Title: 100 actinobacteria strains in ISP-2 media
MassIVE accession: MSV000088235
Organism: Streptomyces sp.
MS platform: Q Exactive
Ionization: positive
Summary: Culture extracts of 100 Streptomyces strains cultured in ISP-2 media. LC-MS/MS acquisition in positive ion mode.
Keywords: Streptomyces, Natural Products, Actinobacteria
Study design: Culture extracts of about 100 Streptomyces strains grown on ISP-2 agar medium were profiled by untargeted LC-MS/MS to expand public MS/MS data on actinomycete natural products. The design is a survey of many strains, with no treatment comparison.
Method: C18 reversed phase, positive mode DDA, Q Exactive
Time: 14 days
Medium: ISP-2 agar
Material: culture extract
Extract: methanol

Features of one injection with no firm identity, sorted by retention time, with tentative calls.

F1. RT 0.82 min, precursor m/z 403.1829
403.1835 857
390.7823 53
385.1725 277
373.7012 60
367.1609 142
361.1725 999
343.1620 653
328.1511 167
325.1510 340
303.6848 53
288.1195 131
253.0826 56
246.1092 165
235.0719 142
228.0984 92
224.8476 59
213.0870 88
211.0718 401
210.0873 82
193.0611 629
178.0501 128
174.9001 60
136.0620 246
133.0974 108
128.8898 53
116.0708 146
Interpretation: C16H27N4O8+; most likely C16H26N4O8 as [M+H]+. No structure assigned. Confidence 0.88.
Structure candidates, most likely first: CC(=O)N(O)CCCNC(=O)CC1(O)CC(=O)N(CCCN(O)C(C)=O)C1=O as [M+H]+, p=0.30 | Schizokinen, CC(=O)N(O)CCCNC(=O)CC(O)(CC(=O)NCCCN(O)C(C)=O)C(=O)O as [M+H-H2O]+, p=0.25 | none of these, p=0.45
Peak formulas, by exact mass: 403.1835 = precursor | 385.1725 = C16H25N4O7+ loss of H2O | 367.1609 = C16H23N4O6+ loss of 2 H2O | 361.1725 = C14H25N4O7+ loss of C2H2O | 343.1620 = C14H23N4O6+ loss of C2H4O2 | 328.1511 = C14H22N3O6+ loss of C2H5NO2 | 325.1510 = C14H21N4O5+ loss of C2H6O3 | 288.1195 = C11H18N3O6+ | 253.0826 = C11H13N2O5+ | 246.1092 = C9H16N3O5+ | 228.0984 = C9H14N3O4+ | 213.0870 = C9H13N2O4+ | 211.0718 = C9H11N2O4+ | 210.0873 = C9H12N3O3+ | 193.0611 = C9H9N2O3+ | 178.0501 = C9H8NO3+ | 133.0974 = C5H13N2O2+ | 116.0708 = C5H10NO2+

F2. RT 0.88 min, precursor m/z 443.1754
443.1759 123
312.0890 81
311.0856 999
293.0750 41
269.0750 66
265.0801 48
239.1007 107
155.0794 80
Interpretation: [M+Na]+ of C16H28N4O9, probably Schizokinen, CC(=O)N(O)CCCNC(=O)CC(O)(CC(=O)NCCCN(O)C(C)=O)C(=O)O. Class: Fatty Acyls. Confidence 0.72.
Structure candidates for C16H28N4O9 [M+Na]+, most likely first: Schizokinen, CC(=O)N(O)CCCNC(=O)CC(O)(CC(=O)NCCCN(O)C(C)=O)C(=O)O, p=0.72 | CC(CCN(O)C=O)NC(=O)CC(O)(CC(=O)NC(C)CCN(O)C=O)C(=O)O, p=0.06 | none of these, p=0.22
Peak formulas, by exact mass: 443.1759 = precursor | 311.0856 = C11H16N2NaO7+ | 293.0750 = C11H14N2NaO6+ | 269.0750 = C9H14N2NaO6+ | 265.0801 = C10H14N2NaO5+ | 239.1007 = C9H16N2NaO4+ | 155.0794 = C5H12N2NaO2+

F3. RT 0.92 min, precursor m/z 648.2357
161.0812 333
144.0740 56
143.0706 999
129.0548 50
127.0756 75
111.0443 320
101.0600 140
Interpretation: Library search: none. Candidate ion formulas, none certain: C24H42NO19+, score 0.83. Assuming C24H42NO19+: fragments: 161.0812 C7H13O4+, 143.0706 C7H11O3+, 129.0548 C6H9O3+, 127.0756 C7H11O2+, 111.0443 C6H7O2+, 101.0600 C5H9O2+.

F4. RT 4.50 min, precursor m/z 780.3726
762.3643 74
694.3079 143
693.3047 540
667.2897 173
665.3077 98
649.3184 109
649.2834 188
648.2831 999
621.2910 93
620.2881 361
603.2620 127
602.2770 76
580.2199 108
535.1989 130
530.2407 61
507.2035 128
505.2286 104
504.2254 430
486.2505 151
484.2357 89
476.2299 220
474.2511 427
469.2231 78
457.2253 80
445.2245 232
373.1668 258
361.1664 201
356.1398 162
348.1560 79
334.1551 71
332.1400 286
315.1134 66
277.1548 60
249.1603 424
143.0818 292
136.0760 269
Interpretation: C42H50N7O8+; most likely C42H49N7O8 as [M+H]+. No structure assigned. Class: Carboxylic acids and derivatives. Confidence 0.79.
Peak formulas, by exact mass: 762.3643 = C42H48N7O7+ loss of H2O | 693.3047 = C38H41N6O7+ loss of C4H9NO | 649.2834 = C41H37N4O4+ | 648.2831 = C37H38N5O6+ | 580.2199 = C32H30N5O6+ | 535.1989 = C31H27N4O5+ | 530.2407 = C29H32N5O5+ | 504.2254 = C27H30N5O5+ | 373.1668 = C22H21N4O2+ | 356.1398 = C22H18N3O2+ | 334.1551 = C20H20N3O2+ | 332.1400 = C20H18N3O2+ | 315.1134 = C20H15N2O2+ | 277.1548 = C15H21N2O3+ | 249.1603 = C14H21N2O2+ | 143.0818 = C6H11N2O2+ | 136.0760 = C8H10NO+

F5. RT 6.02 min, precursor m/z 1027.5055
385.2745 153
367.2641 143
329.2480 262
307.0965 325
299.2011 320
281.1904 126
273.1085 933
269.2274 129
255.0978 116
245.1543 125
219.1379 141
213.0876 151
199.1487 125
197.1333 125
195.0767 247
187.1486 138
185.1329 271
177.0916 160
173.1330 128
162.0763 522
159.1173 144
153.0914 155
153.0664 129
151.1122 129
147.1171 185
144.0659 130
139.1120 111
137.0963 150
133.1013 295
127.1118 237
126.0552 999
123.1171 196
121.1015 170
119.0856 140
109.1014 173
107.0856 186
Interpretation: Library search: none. Formula: undetermined. Small ions: 173.1330 C13H17+, 159.1173 C12H15+, 151.1122 C10H15O+, 147.1171 C11H15+, 144.0659 C6H10NO3+, 139.1120 C9H15O+, 137.0963 C9H13O+, 133.1013 C10H13+, 127.1118 C8H15O+, 126.0552 C6H8NO2+, 123.1171 C9H15+, 121.1015 C9H13+, 119.0856 C9H11+, 109.1014 C8H13+, 107.0856 C8H11+.

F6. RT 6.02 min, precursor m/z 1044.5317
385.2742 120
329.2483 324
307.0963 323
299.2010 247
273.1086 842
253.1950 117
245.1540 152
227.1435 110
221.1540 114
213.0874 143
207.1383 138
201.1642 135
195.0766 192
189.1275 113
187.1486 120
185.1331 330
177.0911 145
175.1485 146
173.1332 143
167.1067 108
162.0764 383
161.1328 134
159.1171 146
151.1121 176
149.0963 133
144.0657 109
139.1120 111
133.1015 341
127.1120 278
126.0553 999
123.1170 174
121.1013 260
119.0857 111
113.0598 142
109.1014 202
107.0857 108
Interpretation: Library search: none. Formula: undetermined. Small ions: 173.1332 C13H17+, 161.1328 C12H17+, 159.1171 C12H15+, 151.1121 C10H15O+, 149.0963 C10H13O+, 144.0657 C6H10NO3+, 139.1120 C9H15O+, 133.1015 C10H13+, 127.1120 C8H15O+, 126.0553 C6H8NO2+, 123.1170 C9H15+, 121.1013 C9H13+, 119.0857 C9H11+, 113.0598 C6H9O2+, 109.1014 C8H13+, 107.0857 C8H11+.

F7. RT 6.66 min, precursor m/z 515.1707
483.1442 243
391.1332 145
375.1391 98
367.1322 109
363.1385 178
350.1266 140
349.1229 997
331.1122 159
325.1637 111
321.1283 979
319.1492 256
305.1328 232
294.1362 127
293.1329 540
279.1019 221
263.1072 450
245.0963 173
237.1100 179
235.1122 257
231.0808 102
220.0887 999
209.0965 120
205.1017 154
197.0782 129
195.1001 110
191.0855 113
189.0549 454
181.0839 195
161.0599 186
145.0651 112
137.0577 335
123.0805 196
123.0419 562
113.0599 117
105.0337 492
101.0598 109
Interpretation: Best ion formula, uncertain: C30H27O8+. This scan alone may not settle the call. Confidence 0.74.
Peak formulas, by exact mass: 483.1442 = C29H23O7+ loss of CH4O | 391.1332 = C27H19O3+ | 375.1391 = C27H19O2+ | 367.1322 = C25H19O3+ | 363.1385 = C26H19O2+ | 349.1229 = C25H17O2+ | 331.1122 = C25H15O+ | 321.1283 = C24H17O+ | 319.1492 = C25H19+ | 305.1328 = C24H17+ | 293.1329 = C23H17+ | 279.1019 = C18H15O3+ | 263.1072 = C18H15O2+ | 245.0963 = C18H13O+ | 235.1122 = C17H15O+ | 231.0808 = C17H11O+ | 220.0887 = C16H12O+• | 209.0965 = C15H13O+ | 205.1017 = C16H13+ | 191.0855 = C15H11+ | 189.0549 = C11H9O3+ | 161.0599 = C10H9O2+ | 145.0651 = C10H9O+ | 113.0599 = C6H9O2+ | 105.0337 = C7H5O+ | 101.0598 = C5H9O2+

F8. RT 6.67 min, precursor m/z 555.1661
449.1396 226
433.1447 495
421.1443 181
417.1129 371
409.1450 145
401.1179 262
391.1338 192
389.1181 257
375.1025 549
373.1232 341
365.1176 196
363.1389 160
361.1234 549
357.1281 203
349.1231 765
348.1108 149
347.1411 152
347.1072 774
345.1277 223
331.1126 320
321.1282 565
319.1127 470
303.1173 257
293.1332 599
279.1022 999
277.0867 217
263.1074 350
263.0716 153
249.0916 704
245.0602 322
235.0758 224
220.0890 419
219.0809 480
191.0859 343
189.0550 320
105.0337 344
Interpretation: C32H27O9+; most likely C32H26O9 as [M+H]+. No structure assigned. Confidence 0.82.
Peak formulas, by exact mass: 449.1396 = C29H21O5+ | 433.1447 = C29H21O4+ | 421.1443 = C28H21O4+ | 417.1129 = C28H17O4+ | 409.1450 = C27H21O4+ | 401.1179 = C28H17O3+ | 391.1338 = C27H19O3+ | 389.1181 = C27H17O3+ | 375.1025 = C26H15O3+ | 373.1232 = C27H17O2+ | 365.1176 = C25H17O3+ | 363.1389 = C26H19O2+ | 361.1234 = C26H17O2+ | 357.1281 = C27H17O+ | 349.1231 = C25H17O2+ | 347.1072 = C25H15O2+ | 345.1277 = C26H17O+ | 331.1126 = C25H15O+ | 321.1282 = C24H17O+ | 319.1127 = C24H15O+ | 303.1173 = C24H15+ | 293.1332 = C23H17+ | 279.1022 = C18H15O3+ | 277.0867 = C18H13O3+ | 263.1074 = C18H15O2+ | 263.0716 = C17H11O3+ | 249.0916 = C17H13O2+ | 245.0602 = C17H9O2+ | 235.0758 = C16H11O2+ | 220.0890 = C16H12O+• | 219.0809 = C16H11O+ | 191.0859 = C15H11+ | 189.0550 = C11H9O3+ | 105.0337 = C7H5O+

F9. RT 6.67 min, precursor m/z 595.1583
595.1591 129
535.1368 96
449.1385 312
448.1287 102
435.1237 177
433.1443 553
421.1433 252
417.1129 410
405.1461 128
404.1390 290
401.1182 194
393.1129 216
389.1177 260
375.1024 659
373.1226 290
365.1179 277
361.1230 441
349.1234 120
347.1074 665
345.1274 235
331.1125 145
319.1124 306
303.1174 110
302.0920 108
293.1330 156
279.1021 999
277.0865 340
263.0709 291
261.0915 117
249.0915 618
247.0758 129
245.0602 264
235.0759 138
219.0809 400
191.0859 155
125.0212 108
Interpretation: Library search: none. Candidate ion formulas, none certain: C34H27O10+, score 0.40.

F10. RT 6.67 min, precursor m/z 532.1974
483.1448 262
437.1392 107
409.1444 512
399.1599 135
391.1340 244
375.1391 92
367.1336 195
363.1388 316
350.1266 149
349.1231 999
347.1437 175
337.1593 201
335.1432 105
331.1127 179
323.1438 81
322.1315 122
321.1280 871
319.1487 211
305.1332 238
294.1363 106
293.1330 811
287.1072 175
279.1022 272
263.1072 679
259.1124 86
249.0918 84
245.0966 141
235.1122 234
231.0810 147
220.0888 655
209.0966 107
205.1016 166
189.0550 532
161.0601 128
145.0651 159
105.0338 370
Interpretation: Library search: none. Candidate ion formulas, none certain: C30H30NO8+, score 0.45.

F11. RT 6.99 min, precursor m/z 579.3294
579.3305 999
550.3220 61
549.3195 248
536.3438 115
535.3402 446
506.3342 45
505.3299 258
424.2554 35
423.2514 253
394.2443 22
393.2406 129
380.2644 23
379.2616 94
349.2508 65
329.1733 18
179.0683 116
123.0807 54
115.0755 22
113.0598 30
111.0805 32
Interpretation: [M+Na]+ of C33H48O7; a weak lead is Kazusamycin, CCC(C=CC1OC(=O)C=CC1C)=CC(C)CC=CC(C)=CC(CO)C(=O)C(C)C(O)C(C)CC(C)=CC(=O)O or something close to it. Confidence 0.51.
Structure candidates for C33H48O7 [M+Na]+, most likely first: Kazusamycin, CCC(C=CC1OC(=O)C=CC1C)=CC(C)CC=CC(C)=CC(CO)C(=O)C(C)C(O)C(C)CC(C)=CC(=O)O, p=0.35 | CCC(C=CC1CC(C)=CC(=O)O1)=CC(C)CC=CC(C)=CC(CO)C(=O)C(C)C(O)C(C)CC(C)=CC(=O)O, p=0.11 | CCC(C=CC1CC(C)=CC(=O)O1)=CC(C)CC(C)=CC=CC(CO)C(=O)C(C)C(O)C(C)CC(C)=CC(=O)O, p=0.03 | none of these, p=0.51
Peak formulas, by exact mass: 579.3305 = precursor | 549.3195 = C32H46NaO6+ loss of CH2O | 535.3402 = C32H48NaO5+ loss of CO2 | 505.3299 = C31H46NaO4+ loss of C2H2O3 | 179.0683 = C8H12NaO3+ | 115.0755 = C6H11O2+ | 113.0598 = C6H9O2+ | 111.0805 = C7H11O+

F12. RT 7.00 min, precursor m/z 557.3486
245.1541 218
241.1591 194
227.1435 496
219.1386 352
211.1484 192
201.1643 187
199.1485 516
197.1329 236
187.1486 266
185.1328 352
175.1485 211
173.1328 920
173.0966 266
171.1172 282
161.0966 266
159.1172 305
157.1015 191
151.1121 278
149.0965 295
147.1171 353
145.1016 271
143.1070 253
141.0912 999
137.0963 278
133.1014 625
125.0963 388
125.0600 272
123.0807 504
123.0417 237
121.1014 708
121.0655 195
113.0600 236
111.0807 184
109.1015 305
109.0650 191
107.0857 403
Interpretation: [M+H]+ of C33H48O7; a weak lead is Kazusamycin, CCC(C=CC1OC(=O)C=CC1C)=CC(C)CC=CC(C)=CC(CO)C(=O)C(C)C(O)C(C)CC(C)=CC(=O)O or something close to it. Confidence 0.50.
Structure candidates for C33H48O7 [M+H]+, most likely first: Kazusamycin, CCC(C=CC1OC(=O)C=CC1C)=CC(C)CC=CC(C)=CC(CO)C(=O)C(C)C(O)C(C)CC(C)=CC(=O)O, p=0.10 | none of these, p=0.90
Peak formulas, by exact mass: 245.1541 = C16H21O2+ | 241.1591 = C17H21O+ | 227.1435 = C16H19O+ | 219.1386 = C14H19O2+ | 211.1484 = C16H19+ | 201.1643 = C15H21+ | 199.1485 = C15H19+ | 197.1329 = C15H17+ | 187.1486 = C14H19+ | 185.1328 = C14H17+ | 175.1485 = C13H19+ | 173.1328 = C13H17+ | 173.0966 = C12H13O+ | 171.1172 = C13H15+ | 161.0966 = C11H13O+ | 159.1172 = C12H15+ | 157.1015 = C12H13+ | 151.1121 = C10H15O+ | 149.0965 = C10H13O+ | 147.1171 = C11H15+ | 145.1016 = C11H13+ | 143.1070 = C8H15O2+ | 141.0912 = C8H13O2+ | 137.0963 = C9H13O+ | 133.1014 = C10H13+ | 125.0963 = C8H13O+ | 125.0600 = C7H9O2+ | 121.1014 = C9H13+ | 121.0655 = C8H9O+ | 113.0600 = C6H9O2+ | 111.0807 = C7H11O+ | 109.1015 = C8H13+ | 109.0650 = C7H9O+ | 107.0857 = C8H11+

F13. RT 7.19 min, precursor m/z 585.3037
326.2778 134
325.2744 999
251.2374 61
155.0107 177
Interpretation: Tentatively the lipid LPI 17:1 (C26H49O12P, [M+H]+). Confidence 0.70.
Peak formulas, by exact mass: 325.2744 = C20H37O3+ | 251.2374 = C17H31O+ | 155.0107 = C3H8O5P+

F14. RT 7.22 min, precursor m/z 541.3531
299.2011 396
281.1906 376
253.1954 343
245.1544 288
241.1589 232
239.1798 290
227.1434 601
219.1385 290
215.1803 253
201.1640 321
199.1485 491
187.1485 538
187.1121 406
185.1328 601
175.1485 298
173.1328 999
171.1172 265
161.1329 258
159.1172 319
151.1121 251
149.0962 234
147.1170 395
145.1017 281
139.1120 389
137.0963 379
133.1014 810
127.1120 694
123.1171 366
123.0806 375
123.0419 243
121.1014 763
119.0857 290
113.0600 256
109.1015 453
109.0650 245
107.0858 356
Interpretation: C33H49O6+; most likely C33H48O6 as [M+H]+. No structure assigned. Confidence 0.83.
Structure candidates for C33H48O6 [M+H]+, most likely first: Leptomycin, CCC(C=CC1OC(=O)C=CC1C)=CC(C)CC=CC(C)=CC(C)C(=O)C(C)C(O)C(C)CC(C)=CC(=O)O, p=0.24 | none of these, p=0.76
Peak formulas, by exact mass: 299.2011 = C20H27O2+ | 281.1906 = C20H25O+ | 253.1954 = C19H25+ | 245.1544 = C16H21O2+ | 241.1589 = C17H21O+ | 239.1798 = C18H23+ | 227.1434 = C16H19O+ | 219.1385 = C14H19O2+ | 215.1803 = C16H23+ | 201.1640 = C15H21+ | 199.1485 = C15H19+ | 187.1485 = C14H19+ | 187.1121 = C13H15O+ | 185.1328 = C14H17+ | 175.1485 = C13H19+ | 173.1328 = C13H17+ | 171.1172 = C13H15+ | 161.1329 = C12H17+ | 159.1172 = C12H15+ | 151.1121 = C10H15O+ | 149.0962 = C10H13O+ | 147.1170 = C11H15+ | 145.1017 = C11H13+ | 139.1120 = C9H15O+ | 137.0963 = C9H13O+ | 133.1014 = C10H13+ | 127.1120 = C8H15O+ | 123.1171 = C9H15+ | 121.1014 = C9H13+ | 119.0857 = C9H11+ | 113.0600 = C6H9O2+ | 109.1015 = C8H13+ | 109.0650 = C7H9O+ | 107.0858 = C8H11+

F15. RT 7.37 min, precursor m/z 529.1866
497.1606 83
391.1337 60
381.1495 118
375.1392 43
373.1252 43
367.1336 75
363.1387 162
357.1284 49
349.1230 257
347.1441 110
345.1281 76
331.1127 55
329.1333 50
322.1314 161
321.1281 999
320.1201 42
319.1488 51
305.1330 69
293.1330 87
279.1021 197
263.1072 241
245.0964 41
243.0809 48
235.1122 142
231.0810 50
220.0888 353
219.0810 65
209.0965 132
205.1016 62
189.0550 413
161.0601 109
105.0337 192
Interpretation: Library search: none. Candidate ion formulas, none certain: C31H29O8+, score 0.48. Precursor loses C6H12O6 to 349.1230.
